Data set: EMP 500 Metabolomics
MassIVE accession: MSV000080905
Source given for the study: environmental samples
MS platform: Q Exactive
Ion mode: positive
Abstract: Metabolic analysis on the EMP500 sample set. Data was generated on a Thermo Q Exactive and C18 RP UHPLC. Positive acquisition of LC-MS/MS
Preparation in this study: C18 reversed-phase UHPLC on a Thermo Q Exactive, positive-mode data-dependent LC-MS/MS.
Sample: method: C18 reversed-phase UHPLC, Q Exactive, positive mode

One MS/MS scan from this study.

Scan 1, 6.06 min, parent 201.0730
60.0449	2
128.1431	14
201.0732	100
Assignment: Best ion formula, uncertain: C8H10N4NaO+. This ion alone may not settle the call.
